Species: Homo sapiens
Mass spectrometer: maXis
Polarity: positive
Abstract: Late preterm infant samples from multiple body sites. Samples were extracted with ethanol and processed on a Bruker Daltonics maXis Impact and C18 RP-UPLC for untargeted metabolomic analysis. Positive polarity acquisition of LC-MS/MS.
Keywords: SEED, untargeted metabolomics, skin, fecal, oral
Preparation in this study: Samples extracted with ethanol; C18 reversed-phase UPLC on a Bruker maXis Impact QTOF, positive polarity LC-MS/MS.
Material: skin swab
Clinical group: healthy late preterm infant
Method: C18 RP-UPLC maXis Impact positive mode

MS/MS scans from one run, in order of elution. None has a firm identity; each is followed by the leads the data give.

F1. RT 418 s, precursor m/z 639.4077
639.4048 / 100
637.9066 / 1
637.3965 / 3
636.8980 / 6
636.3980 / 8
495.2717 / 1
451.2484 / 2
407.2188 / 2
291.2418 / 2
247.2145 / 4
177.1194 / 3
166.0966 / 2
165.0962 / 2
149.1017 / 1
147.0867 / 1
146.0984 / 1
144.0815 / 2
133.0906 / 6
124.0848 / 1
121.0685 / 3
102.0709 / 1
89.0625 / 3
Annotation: Best ion formula, uncertain: C33H60NaO10+. This scan alone may not settle the call.

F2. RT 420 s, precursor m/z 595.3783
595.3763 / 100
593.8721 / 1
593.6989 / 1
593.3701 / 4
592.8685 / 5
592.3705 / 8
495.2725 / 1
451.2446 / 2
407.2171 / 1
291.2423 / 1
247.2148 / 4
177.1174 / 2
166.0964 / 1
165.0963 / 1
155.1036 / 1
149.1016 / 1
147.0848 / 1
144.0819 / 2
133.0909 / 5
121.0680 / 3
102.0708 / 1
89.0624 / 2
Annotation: Best ion formula, uncertain: C31H56NaO9+. This scan alone may not settle the call.

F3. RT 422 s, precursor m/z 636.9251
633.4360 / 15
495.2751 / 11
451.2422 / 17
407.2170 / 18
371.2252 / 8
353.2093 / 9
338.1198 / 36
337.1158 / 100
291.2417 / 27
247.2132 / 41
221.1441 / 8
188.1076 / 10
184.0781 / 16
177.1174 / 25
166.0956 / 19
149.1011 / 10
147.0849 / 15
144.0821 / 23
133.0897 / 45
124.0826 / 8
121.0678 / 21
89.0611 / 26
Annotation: Small ions: 89.0611 C4H9O2+. Commonly read as 89.0611 (polyethylene glycol unit), though other structures fit.

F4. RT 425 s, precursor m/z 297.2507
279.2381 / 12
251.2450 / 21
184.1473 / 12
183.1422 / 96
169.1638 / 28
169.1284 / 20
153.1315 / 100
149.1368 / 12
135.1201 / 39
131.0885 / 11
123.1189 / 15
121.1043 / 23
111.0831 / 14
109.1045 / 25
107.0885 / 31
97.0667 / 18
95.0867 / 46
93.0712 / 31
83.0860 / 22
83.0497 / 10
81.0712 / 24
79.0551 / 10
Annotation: Mass differences fit H2O to 279.2381, CH2O2 to 251.2450. Small ions: 97.0667 C6H9O+, 95.0867 C7H11+, 93.0712 C7H9+, 83.0860 C6H11+, 81.0712 C6H9+, 79.0551 C6H7+.

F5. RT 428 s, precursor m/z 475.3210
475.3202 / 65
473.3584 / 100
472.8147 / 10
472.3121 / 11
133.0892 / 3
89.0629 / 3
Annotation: Best ion formula, uncertain: C27H43N2O5+. This spectrum alone may not be enough to confirm it. Much of the strong signal is not assigned to this ion.

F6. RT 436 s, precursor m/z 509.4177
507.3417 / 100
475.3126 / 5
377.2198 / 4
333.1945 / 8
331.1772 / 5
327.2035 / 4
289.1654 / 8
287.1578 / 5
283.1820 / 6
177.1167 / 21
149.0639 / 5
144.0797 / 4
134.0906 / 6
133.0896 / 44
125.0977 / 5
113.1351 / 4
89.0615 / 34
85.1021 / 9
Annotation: Small ions: 89.0615 C4H9O2+, 85.1021 C6H13+. Commonly read as 89.0615 (polyethylene glycol unit), though other structures fit.

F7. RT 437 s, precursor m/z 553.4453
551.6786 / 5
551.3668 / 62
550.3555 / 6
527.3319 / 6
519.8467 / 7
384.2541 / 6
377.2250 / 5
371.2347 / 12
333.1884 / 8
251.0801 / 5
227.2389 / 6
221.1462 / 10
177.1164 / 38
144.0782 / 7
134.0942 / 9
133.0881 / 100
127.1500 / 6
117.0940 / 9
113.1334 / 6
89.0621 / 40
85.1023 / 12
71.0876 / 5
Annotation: Best ion formula, uncertain: C28H61N2O8+. Another ion of the same compound would help confirm this. Estimated probability 0.78.
Annotated peaks: m/z 85.1023 C6H13+; m/z 113.1334 C8H17+; m/z 127.1500 C9H19+; m/z 227.2389 C15H31O+

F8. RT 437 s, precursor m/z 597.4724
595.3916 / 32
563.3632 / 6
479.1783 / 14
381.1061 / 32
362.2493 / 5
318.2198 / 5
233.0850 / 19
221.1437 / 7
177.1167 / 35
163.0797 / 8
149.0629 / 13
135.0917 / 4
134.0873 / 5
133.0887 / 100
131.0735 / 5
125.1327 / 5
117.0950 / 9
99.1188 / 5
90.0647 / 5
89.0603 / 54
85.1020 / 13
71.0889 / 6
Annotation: Small ions: 99.1188 C7H15+, 89.0603 C4H9O2+, 85.1020 C6H13+. Commonly read as 89.0603 (polyethylene glycol unit), though other structures fit.
